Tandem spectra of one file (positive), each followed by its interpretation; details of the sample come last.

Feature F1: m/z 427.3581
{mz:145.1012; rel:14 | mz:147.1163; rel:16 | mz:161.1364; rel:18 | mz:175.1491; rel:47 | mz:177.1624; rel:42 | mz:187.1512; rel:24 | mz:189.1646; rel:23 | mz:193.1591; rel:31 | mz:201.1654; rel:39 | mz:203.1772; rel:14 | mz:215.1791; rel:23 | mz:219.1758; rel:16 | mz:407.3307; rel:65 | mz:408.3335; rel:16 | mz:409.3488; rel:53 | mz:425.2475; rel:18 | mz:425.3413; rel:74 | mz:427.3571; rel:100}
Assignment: The ion is C29H47O2+. This scan alone may not settle the call. tR 10.1 min.

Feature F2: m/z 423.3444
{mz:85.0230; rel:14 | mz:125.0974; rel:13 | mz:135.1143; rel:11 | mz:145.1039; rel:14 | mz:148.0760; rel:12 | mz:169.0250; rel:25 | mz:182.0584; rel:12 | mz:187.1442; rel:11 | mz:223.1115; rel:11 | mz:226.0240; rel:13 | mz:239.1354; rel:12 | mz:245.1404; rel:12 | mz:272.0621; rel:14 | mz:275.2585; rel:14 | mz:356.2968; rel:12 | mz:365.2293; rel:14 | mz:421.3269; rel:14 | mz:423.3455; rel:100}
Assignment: Best ion formula, uncertain: C24H48NaO4+. Another ion of the same compound would help confirm this. tR 10.5 min.

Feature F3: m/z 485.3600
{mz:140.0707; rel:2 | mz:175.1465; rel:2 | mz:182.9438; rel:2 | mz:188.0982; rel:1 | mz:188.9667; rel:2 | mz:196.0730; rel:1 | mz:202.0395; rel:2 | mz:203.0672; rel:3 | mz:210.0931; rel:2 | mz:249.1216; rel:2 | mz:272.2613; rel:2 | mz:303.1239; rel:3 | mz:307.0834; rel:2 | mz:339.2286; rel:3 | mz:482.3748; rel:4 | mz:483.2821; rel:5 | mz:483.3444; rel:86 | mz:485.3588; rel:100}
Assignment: Best ion formula, uncertain: C29H50NaO4+. tR 10.3 min.

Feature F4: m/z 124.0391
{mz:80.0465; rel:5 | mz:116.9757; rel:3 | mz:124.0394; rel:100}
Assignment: The ion is C6H6NO2+. This scan alone may not settle the call. tR 10.4 min.

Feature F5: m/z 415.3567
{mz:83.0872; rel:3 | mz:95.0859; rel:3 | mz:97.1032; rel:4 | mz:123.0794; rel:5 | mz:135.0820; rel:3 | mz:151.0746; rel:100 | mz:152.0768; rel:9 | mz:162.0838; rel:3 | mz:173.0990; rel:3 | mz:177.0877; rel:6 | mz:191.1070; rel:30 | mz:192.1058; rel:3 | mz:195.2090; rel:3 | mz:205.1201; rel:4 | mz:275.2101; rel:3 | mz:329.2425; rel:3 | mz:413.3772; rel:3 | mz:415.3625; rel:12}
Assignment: Best ion formula, uncertain: C28H47O2+. This scan alone may not settle the call. tR 10.4 min.
Fragment ions: 191.1070 C12H15O2+; 151.0746 C9H11O2+
Possible structures for C28H46O2 [M+H]+ (probability): CC(C)=CCCC(C)CCCC(C)CCCC1(C)CCc2cc(O)c(C)c(C)c2O1: 14%; CC(=CCCC(C)CCCC1(C)CCc2cc(O)c(C)c(C)c2O1)CCCC(C)C: 8%; CC(=CCCC(C)CCCC1(C)CCc2c(C)c(O)cc(C)c2O1)CCCC(C)C: 6%; CC(=CCCC1(C)CCc2cc(O)c(C)c(C)c2O1)CCCC(C)CCCC(C)C: 6%; CC(C)=CCCC(C)CCCC(C)CCCC1(C)CCc2c(C)c(O)cc(C)c2O1: 4%; something else: 62%

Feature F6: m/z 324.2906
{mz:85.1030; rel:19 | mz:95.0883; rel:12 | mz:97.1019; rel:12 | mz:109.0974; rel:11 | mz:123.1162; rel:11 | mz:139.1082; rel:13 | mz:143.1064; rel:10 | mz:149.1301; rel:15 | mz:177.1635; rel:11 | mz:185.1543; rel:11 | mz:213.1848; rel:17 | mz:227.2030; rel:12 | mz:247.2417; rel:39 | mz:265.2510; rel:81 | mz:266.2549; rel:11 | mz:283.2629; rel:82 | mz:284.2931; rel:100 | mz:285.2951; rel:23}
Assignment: Best ion formula, uncertain: C20H38NO2+. This scan alone may not settle the call. tR 10.2 min.

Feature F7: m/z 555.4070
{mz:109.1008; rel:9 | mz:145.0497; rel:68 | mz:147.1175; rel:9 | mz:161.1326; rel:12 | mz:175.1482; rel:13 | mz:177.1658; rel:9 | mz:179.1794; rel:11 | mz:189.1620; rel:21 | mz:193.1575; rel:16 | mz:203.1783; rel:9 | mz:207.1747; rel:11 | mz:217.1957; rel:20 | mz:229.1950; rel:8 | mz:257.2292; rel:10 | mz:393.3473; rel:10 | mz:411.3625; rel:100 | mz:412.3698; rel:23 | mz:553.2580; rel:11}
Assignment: Best ion formula, uncertain: C35H55O5+. tR 10.2 min.
Fragment ions: 412.3698 C29H48O+•; 411.3625 C29H47O+; 229.1950 C17H25+; 217.1957 C16H25+; 207.1747 C14H23O+; 179.1794 C13H23+; 175.1482 C13H19+; 161.1326 C12H17+; 147.1175 C11H15+; 145.0497 C6H9O4+; 109.1008 C8H13+

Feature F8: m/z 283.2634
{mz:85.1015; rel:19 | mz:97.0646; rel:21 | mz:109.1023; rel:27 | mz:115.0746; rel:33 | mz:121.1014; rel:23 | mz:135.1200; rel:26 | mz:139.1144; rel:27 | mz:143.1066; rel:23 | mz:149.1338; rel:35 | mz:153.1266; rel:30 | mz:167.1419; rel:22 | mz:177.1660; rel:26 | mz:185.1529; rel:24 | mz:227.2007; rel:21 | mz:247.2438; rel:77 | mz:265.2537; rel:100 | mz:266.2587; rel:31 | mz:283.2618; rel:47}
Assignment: The ion is C18H35O2+. tR 10.3 min.

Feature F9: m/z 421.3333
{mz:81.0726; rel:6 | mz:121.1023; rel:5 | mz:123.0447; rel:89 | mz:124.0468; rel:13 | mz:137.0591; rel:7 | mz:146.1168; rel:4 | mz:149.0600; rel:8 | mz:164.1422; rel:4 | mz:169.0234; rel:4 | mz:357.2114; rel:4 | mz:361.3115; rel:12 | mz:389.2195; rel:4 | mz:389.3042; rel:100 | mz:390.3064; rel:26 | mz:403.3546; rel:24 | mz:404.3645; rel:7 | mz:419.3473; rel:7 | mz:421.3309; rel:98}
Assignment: Best ion formula, uncertain: C26H45O4+. This scan alone may not settle the call. tR 10.3 min.
Fragment ions: 421.3309 precursor; 389.3042 C25H41O3+ loss of CH4O; 361.3115 C24H41O2+ loss of C2H4O2; 149.0600 C9H9O2+; 137.0591 C8H9O2+; 123.0447 C7H7O2+

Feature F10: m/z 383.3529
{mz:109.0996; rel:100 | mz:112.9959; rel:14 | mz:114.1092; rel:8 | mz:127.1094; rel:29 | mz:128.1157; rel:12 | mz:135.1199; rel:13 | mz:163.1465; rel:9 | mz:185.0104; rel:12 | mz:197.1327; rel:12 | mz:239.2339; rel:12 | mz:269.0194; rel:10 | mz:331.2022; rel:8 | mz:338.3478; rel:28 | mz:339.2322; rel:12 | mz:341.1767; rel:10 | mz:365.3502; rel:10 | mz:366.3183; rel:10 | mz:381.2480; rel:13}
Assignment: The ion is C24H47O3+. This scan alone may not settle the call. Some main peaks are unassigned, so the spectrum may be mixed. tR 10.4 min.

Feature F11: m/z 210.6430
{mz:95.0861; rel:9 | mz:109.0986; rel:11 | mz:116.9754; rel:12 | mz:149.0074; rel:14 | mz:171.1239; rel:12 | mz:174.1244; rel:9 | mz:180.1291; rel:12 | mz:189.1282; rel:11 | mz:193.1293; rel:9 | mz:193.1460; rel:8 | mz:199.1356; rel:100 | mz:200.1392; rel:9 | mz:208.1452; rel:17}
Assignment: No annotation. tR 10.2 min.

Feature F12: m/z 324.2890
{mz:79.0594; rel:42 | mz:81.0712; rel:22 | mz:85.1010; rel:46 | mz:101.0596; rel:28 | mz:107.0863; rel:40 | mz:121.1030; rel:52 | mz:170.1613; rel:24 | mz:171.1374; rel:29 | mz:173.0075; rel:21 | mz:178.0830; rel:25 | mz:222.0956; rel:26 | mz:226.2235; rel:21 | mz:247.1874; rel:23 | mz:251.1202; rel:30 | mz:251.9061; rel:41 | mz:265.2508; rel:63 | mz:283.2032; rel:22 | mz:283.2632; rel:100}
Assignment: The ion is C20H38NO2+. tR 10.3 min.

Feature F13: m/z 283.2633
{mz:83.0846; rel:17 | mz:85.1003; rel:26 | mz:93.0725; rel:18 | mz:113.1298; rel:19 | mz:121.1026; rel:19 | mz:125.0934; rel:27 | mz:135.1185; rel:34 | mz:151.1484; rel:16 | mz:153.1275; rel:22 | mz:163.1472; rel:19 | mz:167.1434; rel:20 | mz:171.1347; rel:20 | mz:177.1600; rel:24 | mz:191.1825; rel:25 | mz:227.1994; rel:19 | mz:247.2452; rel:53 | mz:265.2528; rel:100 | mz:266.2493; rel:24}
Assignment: Mass differences fit H2O to 265.2528. Fragments with one fitting formula: 167.1434 C11H19O+, 153.1275 C10H17O+, 151.1484 C11H19+. tR 10.3 min.

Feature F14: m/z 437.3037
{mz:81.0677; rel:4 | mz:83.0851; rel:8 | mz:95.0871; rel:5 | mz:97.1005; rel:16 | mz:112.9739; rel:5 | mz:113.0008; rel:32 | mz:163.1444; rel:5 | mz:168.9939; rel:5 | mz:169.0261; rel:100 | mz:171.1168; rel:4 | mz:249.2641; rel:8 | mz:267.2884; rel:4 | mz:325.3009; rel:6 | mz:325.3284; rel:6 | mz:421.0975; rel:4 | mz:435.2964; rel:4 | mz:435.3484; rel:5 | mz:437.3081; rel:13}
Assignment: Fragments with one fitting formula: 163.1444 C7H19N2O2+, 97.1005 C7H13+, 83.0851 C6H11+. tR 10.4 min.

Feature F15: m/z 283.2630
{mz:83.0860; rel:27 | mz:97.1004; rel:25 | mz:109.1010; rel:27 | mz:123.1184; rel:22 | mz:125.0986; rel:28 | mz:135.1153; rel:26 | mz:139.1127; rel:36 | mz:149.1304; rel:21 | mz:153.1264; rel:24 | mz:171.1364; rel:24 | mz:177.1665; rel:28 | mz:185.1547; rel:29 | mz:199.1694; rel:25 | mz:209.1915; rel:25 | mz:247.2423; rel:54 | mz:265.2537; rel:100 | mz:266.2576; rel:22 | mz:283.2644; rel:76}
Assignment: Ion C18H35O2+, likely [M+H]+ of C18H34O2; structure open. tR 10.4 min.
Fragment ions: 283.2644 precursor; 265.2537 C18H33O+ loss of H2O; 247.2423 C18H31+ loss of 2 H2O; 199.1694 C12H23O2+ loss of C6H12; 153.1264 C10H17O+; 139.1127 C9H15O+; 109.1010 C8H13+; 97.1004 C7H13+; 83.0860 C6H11+

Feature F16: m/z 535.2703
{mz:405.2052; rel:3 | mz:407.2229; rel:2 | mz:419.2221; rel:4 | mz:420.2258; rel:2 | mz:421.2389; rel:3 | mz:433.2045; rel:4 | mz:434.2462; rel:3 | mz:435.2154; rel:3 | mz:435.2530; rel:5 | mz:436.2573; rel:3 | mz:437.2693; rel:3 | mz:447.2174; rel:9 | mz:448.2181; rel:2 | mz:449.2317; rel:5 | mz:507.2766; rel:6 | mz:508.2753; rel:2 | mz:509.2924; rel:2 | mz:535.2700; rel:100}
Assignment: Best ion formula, uncertain: C33H35N4O3+. Likely class: Tetrapyrroles and derivatives. tR 10.2 min.
Fragment ions: 535.2700 precursor; 507.2766 C32H35N4O2+ loss of CO; 449.2317 C29H29N4O+ loss of C4H6O2; 447.2174 C29H27N4O+ loss of C4H8O2; 437.2693 C29H33N4+ loss of C4H2O3; 435.2530 C29H31N4+; 433.2045 C30H27NO2+•; 421.2389 C28H29N4+; 419.2221 C28H27N4+; 407.2229 C27H27N4+; 405.2052 C24H27N3O3+•

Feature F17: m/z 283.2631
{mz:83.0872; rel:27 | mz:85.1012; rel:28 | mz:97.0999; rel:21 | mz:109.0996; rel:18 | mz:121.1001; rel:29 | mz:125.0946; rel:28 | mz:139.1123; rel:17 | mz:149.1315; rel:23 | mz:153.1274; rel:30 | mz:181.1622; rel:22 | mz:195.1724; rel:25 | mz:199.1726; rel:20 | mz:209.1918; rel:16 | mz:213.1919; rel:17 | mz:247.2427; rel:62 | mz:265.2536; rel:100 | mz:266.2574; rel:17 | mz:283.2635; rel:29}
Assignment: The ion is C18H35O2+. This scan alone may not settle the call. tR 10.3 min.

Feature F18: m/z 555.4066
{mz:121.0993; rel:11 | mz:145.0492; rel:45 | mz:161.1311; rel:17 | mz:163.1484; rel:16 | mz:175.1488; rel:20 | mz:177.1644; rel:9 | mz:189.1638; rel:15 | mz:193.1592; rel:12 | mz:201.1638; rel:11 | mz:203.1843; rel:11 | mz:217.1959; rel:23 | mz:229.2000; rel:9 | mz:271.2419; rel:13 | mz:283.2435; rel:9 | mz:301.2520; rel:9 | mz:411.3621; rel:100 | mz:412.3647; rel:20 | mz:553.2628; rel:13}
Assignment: Best ion formula, uncertain: C35H55O5+. tR 10.2 min.
Fragment ions: 411.3621 C29H47O+; 301.2520 C21H33O+; 271.2419 C20H31+; 217.1959 C16H25+; 201.1638 C15H21+; 193.1592 C13H21O+; 189.1638 C14H21+; 177.1644 C13H21+; 175.1488 C13H19+; 163.1484 C12H19+; 145.0492 C6H9O4+

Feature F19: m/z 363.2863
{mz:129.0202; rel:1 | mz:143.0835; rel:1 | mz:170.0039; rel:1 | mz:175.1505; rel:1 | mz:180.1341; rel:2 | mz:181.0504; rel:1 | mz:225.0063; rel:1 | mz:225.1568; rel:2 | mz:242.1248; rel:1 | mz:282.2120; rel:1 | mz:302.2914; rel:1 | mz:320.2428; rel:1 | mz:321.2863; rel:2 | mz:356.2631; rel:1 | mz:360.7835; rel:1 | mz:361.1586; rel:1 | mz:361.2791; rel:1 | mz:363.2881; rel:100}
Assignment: The ion is C21H40NaO3+. Another ion of the same compound would help confirm this. tR 10.1 min.

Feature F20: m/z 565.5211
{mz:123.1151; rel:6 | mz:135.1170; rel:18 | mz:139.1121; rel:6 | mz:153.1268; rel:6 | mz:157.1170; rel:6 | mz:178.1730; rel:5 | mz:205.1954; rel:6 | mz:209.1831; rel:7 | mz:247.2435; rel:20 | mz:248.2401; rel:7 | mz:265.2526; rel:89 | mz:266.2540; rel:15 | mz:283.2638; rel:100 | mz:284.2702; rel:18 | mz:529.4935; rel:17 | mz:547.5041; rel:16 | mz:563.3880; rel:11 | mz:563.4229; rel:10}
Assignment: The ion is C36H69O4+. This scan alone may not settle the call. tR 10.3 min.
Fragment ions: 283.2638 C18H35O2+; 265.2526 C18H33O+; 205.1954 C15H25+; 153.1268 C10H17O+; 139.1121 C9H15O+; 135.1170 C10H15+

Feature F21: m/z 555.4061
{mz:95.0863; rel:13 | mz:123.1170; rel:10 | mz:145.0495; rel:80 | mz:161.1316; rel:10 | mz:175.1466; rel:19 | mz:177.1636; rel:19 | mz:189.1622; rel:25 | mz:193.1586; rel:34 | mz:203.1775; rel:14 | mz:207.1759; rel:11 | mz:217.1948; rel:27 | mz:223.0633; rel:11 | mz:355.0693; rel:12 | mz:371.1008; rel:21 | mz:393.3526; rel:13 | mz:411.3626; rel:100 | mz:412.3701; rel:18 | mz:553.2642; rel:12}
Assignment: Best ion formula, uncertain: C35H55O5+. tR 10.2 min.
Fragment ions: 412.3701 C29H48O+•; 411.3626 C29H47O+; 393.3526 C29H45+; 217.1948 C16H25+; 193.1586 C13H21O+; 177.1636 C13H21+; 161.1316 C12H17+; 145.0495 C6H9O4+; 123.1170 C9H15+; 95.0863 C7H11+

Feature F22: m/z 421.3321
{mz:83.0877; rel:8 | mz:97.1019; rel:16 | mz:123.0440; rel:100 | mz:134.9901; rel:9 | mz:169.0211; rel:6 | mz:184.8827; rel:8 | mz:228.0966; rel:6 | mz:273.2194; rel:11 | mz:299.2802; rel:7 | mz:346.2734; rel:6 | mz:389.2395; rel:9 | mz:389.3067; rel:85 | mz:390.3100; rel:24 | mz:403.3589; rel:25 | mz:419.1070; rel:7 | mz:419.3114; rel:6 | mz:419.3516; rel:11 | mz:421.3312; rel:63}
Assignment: Best ion formula, uncertain: C26H45O4+. tR 10.3 min.
Fragment ions: 421.3312 precursor; 389.3067 C25H41O3+ loss of CH4O; 123.0440 C7H7O2+; 97.1019 C7H13+

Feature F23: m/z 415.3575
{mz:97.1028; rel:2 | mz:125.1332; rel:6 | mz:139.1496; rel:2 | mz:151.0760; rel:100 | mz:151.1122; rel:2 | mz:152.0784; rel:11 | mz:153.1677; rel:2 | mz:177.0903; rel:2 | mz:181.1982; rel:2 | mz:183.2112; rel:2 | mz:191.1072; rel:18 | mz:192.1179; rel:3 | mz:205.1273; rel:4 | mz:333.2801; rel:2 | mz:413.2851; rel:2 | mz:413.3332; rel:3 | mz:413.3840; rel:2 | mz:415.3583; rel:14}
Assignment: Best ion formula, uncertain: C28H47O2+. Likely class: Prenol lipids. tR 10.5 min.
Fragment ions: 415.3583 precursor; 191.1072 C12H15O2+; 151.0760 C9H11O2+; 125.1332 C9H17+
Possible structures for C28H46O2 [M+H]+ (probability): CC(C)=CCCC(C)CCCC(C)CCCC1(C)CCc2cc(O)c(C)c(C)c2O1: 28%; CC(C)=CCCC(C)CCCC(C)CCCC1(C)CCc2c(C)c(O)cc(C)c2O1: 13%; something else: 59%

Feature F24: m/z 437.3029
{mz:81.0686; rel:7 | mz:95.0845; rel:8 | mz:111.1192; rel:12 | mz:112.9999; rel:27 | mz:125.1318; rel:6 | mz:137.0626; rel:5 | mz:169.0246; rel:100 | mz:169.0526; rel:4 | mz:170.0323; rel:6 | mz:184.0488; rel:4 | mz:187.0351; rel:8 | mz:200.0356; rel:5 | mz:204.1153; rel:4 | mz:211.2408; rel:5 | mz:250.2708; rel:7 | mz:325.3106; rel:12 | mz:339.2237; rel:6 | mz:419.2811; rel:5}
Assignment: Best ion formula, uncertain: C22H46O6P+. tR 10.3 min.

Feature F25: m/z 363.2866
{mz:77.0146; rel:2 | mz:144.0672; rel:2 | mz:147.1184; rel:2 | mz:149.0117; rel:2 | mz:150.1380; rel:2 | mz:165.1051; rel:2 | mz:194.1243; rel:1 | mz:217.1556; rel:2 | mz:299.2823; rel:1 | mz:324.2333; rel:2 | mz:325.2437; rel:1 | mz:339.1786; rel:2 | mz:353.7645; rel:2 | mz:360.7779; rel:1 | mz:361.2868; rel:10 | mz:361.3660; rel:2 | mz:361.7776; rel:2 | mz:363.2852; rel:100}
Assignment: The ion is C21H40NaO3+. Another ion of the same compound would help confirm this. tR 10.1 min.

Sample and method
Acquired on: maXis
This injection: run type: pooled QC
Dataset: CalTech murine model autism study
Keywords: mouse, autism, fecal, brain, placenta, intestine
